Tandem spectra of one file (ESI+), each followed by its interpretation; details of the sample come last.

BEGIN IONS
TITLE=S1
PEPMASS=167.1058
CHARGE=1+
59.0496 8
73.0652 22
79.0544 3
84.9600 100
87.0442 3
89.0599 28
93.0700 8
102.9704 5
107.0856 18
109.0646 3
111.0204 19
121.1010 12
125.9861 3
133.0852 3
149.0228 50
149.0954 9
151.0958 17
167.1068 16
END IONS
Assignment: Losses from the precursor: CH2O2 to 121.1010, C2H4O2 to 107.0856, C6H6 to 89.0599. Ion C10H15O2+, likely [M+H]+ of C10H14O2; structure open. Some main peaks are unassigned, so the spectrum may be mixed. Elutes at 8.8 min.

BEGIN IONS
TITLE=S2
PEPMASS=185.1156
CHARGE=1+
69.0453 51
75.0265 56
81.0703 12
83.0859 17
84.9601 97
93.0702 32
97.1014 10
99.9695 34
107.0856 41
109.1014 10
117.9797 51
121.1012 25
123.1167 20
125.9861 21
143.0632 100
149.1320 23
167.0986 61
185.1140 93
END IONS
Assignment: Low-mass fragments fit 123.1167 C9H15+, 121.1012 C9H13+, 109.1014 C8H13+, 107.0856 C8H11+, 97.1014 C7H13+, 93.0702 C7H9+, 83.0859 C6H11+, 81.0703 C6H9+. No confident formula. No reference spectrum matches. Elutes at 8.8 min.

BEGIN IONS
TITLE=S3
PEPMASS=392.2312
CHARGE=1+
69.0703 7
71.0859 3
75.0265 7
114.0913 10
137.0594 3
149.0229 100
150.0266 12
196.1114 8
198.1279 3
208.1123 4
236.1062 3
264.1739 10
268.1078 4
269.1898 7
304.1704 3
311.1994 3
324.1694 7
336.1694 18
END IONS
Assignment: Losses from the precursor: C4H8 to 336.1694. Ion C24H30N3O2+, likely [M+H]+ of C24H29N3O2; structure open. A better scan would help confirm this. (p = 0.90). Elutes at 8.8 min.
Candidates for C24H29N3O2 [M+H]+, with the chance of each: 6% Neoechinulin D, C=CC(C)(C)c1[nH]c2cc(CC=C(C)C)ccc2c1C=C1N=C(O)C(C)N=C1O; 5% isoechinulin A, C=CC(C)(C)c1[nH]c2ccc(CC=C(C)C)cc2c1C=C1NC(=O)C(C)NC1=O; 3% variecolorin G, C=CC(C)(C)c1[nH]c2c(CC=C(C)C)cccc2c1C=C1N=C(O)C(C)N=C1O; 86% none of these

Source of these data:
Organisms in the study include: Bacteria, Fungi
Instrument: Q Exactive Plus
Material: building material coupon swab
Setting: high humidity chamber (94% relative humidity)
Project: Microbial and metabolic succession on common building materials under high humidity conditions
